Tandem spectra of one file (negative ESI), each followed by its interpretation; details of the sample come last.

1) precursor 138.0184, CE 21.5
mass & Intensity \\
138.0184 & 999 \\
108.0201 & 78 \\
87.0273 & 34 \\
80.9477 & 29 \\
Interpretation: Reads as inorganic or metal-containing ion. This scan alone may not settle the call. Observed at 32.9 min.

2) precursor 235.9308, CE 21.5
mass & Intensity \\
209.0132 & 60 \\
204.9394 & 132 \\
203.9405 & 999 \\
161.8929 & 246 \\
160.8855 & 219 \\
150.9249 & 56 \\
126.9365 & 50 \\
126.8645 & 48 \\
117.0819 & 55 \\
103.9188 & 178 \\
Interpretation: Reads as inorganic or metal-containing ion. Observed at 33.0 min.

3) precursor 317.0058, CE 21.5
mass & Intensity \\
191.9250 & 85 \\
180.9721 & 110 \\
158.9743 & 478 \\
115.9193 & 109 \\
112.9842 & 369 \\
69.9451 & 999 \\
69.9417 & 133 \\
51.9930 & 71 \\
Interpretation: Reads as inorganic or metal-containing ion. Observed at 32.9 min.

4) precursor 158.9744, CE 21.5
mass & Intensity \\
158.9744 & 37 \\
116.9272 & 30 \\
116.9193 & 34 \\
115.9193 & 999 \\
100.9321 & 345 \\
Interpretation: Reads as inorganic or metal-containing ion. Observed at 32.9 min.

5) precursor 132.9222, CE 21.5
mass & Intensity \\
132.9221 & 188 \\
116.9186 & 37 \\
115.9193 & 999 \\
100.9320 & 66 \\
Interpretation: Reads as inorganic or metal-containing ion. This scan alone may not settle the call. Observed at 33.0 min.

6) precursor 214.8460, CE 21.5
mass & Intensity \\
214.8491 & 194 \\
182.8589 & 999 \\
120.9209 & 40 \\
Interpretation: Reads as inorganic or metal-containing ion. This scan alone may not settle the call. The spectrum may be mixed. Observed at 32.9 min.

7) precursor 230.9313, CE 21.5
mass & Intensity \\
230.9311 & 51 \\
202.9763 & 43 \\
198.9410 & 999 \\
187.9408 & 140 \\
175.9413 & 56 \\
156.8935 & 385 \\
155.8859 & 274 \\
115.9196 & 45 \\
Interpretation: Reads as inorganic or metal-containing ion. Observed at 32.9 min.

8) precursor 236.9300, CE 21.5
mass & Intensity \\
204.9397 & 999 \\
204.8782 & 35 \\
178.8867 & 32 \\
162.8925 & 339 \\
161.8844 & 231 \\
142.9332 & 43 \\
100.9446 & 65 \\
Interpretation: Reads as inorganic or metal-containing ion. Observed at 32.9 min.

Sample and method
Sample origin: Solanum lycopersicum
MS platform: Thermo Q Exactive Plus Orbitrap
Study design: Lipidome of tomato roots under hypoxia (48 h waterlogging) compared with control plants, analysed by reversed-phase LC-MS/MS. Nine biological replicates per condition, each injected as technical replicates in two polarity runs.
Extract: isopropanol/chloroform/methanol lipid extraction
Method: C30 reversed phase, negative mode
Strain: Moneymaker
Treatment: hypoxia (48 h waterlogging)
Material: roots
Study: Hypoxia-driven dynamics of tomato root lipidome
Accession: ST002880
